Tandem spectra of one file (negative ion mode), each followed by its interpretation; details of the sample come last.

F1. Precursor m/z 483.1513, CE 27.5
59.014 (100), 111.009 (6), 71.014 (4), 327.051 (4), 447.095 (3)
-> Ion formula probably C22H27O12-.

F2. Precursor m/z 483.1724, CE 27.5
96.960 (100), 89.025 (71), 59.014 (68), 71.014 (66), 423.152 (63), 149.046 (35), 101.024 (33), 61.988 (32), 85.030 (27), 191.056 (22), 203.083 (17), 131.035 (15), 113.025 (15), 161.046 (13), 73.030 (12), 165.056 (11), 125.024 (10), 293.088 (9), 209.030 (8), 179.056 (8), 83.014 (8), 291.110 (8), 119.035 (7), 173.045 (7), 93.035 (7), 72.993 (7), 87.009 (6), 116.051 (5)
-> Precursor loses C2H4O2 to 423.152. By mass alone: 89.025 C3H5O3-, 71.014 C3H3O2-, 59.014 C2H3O2-. Commonly read as 89.025 (lactate), though other structures fit. Tentative formulas, best first: C22H32N2O6PS-, score 0.60.

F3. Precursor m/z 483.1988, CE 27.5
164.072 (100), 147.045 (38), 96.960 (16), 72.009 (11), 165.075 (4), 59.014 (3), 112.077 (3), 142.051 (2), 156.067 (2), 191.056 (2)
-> By mass alone: 72.009 C2H2NO2-. Tentative formulas, best first: C22H31N2O10-, score 0.67. Top candidate: [M-H]- of C22H32N2O10.

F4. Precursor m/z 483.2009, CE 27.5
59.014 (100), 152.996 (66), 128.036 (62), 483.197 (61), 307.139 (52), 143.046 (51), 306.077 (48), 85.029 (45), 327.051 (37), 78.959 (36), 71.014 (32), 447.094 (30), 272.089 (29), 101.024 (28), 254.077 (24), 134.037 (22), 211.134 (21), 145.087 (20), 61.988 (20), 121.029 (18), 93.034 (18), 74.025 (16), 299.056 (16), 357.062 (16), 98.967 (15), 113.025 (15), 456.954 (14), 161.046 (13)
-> By mass alone: 143.046 C5H7N2O3-, 128.036 C5H6NO3-, 59.014 C2H3O2-.

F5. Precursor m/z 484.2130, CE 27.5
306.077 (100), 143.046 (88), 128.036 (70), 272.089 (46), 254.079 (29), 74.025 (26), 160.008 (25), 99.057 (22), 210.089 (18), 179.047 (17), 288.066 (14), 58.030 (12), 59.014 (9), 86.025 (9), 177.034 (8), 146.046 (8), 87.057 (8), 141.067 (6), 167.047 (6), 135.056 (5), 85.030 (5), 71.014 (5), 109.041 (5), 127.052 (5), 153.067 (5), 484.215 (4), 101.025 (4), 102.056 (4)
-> C22H34N3O7S-; most likely C22H35N3O7S as [M-H]-. No structure assigned.

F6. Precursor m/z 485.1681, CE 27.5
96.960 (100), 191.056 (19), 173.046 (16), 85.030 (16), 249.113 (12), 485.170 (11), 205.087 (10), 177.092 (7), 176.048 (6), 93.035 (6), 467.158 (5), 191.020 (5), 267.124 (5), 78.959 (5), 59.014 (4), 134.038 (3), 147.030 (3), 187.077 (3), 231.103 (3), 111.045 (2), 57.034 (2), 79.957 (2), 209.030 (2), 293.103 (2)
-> By mass alone: 93.035 C6H5O-, 85.030 C4H5O2-.

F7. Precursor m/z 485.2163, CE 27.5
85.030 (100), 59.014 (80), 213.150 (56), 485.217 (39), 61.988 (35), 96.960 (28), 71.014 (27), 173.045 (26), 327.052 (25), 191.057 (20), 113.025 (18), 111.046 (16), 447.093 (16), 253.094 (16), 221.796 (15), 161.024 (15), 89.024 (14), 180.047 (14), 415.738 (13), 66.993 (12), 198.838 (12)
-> By mass alone: 85.030 C4H5O2-, 71.014 C3H3O2-, 59.014 C2H3O2-.

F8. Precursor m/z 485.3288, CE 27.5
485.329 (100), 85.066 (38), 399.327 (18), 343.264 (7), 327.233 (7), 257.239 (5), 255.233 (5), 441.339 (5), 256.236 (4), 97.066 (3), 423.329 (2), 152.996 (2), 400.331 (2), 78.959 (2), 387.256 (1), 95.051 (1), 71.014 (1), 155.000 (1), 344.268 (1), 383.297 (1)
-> Precursor loses CO2 to 441.339. By mass alone: 97.066 C6H9O-, 85.066 C5H9O-. Tentative formulas, best first: C30H45O5-, score 0.35.

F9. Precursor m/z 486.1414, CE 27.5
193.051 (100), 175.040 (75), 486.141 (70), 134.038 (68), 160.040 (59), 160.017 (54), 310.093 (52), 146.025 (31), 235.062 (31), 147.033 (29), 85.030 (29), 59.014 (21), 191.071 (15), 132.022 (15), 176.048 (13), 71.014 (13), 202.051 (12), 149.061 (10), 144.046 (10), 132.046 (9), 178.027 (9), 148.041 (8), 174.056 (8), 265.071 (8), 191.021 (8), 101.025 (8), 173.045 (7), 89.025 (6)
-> Ion formula probably C24H24NO10-.

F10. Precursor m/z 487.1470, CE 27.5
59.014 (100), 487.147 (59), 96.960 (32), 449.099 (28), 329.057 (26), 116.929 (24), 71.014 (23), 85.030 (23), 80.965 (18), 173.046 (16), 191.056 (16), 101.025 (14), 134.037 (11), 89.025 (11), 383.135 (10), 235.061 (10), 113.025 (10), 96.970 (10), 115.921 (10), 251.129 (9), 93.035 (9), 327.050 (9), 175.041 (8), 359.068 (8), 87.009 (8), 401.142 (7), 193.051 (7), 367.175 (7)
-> By mass alone: 85.030 C4H5O2-, 71.014 C3H3O2-, 59.014 C2H3O2-.

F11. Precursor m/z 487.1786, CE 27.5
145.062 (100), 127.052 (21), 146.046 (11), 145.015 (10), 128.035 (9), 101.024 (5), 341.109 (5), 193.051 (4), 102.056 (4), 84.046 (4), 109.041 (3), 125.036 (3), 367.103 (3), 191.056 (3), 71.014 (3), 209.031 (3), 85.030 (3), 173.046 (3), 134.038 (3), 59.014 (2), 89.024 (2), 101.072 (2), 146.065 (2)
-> By mass alone: 146.046 C5H8NO4-, 145.062 C5H9N2O3-, 127.052 C5H7N2O2-. Tentative formulas, best first: C17H31N2O14-, score 0.66.

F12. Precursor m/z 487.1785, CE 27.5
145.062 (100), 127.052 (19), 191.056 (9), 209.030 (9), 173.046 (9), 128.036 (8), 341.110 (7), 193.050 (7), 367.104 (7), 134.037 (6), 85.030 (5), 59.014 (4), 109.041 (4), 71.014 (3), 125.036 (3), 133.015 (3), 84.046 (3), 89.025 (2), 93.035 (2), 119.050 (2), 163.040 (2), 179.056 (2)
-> By mass alone: 173.046 C7H9O5-, 145.062 C5H9N2O3-, 127.052 C5H7N2O2-. Tentative formulas, best first: C17H31N2O14-, score 0.64.

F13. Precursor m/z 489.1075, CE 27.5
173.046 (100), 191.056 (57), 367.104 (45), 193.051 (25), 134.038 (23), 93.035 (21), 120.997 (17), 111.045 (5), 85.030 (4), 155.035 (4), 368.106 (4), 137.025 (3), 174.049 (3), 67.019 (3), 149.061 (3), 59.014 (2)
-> By mass alone: 173.046 C7H9O5-, 93.035 C6H5O-. Commonly read as 93.035 (phenolate), though other structures fit. Tentative formulas, best first: C20H25O12S-, score 0.68. Top candidate: [M-H]- of C20H26O12S.

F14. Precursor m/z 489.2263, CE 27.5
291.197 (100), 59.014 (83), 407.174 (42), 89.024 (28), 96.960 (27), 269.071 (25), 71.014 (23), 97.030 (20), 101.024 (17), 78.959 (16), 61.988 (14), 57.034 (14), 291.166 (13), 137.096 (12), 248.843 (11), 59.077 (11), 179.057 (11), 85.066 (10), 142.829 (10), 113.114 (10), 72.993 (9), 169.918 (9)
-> By mass alone: 89.024 C3H5O3-, 71.014 C3H3O2-, 59.014 C2H3O2-. Commonly read as 89.024 (lactate), though other structures fit.

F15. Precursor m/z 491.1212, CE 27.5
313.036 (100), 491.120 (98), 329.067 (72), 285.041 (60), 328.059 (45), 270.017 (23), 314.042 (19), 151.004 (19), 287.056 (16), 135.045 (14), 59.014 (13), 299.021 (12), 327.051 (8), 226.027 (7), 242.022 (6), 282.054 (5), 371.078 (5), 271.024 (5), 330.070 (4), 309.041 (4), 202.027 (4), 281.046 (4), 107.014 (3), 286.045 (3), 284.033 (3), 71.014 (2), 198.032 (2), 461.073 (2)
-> Tentatively Betuletrin, COc1cc2oc(-c3ccc(O)cc3)c(OC3OC(CO)C(O)C(O)C3O)c(=O)c2c(O)c1OC or a related isomer (C23H24O12, [M-H]-).

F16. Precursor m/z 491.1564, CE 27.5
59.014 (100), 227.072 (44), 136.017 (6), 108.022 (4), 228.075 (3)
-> Ion formula probably C24H27O11-.

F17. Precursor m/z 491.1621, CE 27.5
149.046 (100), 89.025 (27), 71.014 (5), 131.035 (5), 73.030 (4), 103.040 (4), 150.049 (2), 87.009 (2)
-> By mass alone: 149.046 C5H9O5-, 89.025 C3H5O3-, 71.014 C3H3O2-. Commonly read as 89.025 (lactate), though other structures fit. Tentative formulas, best first: C30H23N2O5-, score 0.23.

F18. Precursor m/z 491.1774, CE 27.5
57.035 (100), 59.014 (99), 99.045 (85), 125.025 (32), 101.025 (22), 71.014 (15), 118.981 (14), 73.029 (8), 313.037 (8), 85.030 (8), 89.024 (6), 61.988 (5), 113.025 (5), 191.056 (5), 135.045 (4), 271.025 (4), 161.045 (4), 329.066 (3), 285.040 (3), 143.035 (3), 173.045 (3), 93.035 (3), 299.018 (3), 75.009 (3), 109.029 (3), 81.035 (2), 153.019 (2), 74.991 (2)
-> C21H31O13-; most likely C21H32O13 as [M-H]-. No structure assigned.

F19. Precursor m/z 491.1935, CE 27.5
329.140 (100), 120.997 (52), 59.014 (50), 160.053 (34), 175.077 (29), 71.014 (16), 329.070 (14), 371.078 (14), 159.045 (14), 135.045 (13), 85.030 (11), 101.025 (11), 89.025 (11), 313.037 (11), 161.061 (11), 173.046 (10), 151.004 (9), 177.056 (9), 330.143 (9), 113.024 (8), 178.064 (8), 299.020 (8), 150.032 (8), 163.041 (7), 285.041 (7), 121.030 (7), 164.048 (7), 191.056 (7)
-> By mass alone: 85.030 C4H5O2-, 71.014 C3H3O2-, 59.014 C2H3O2-.

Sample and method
Species named by the depositors: Phyllostachys edulis
Instrument: Q Exactive
Dataset: Reference metabolome of Phyllostachys edulis, several tissues, redundant spectra removed
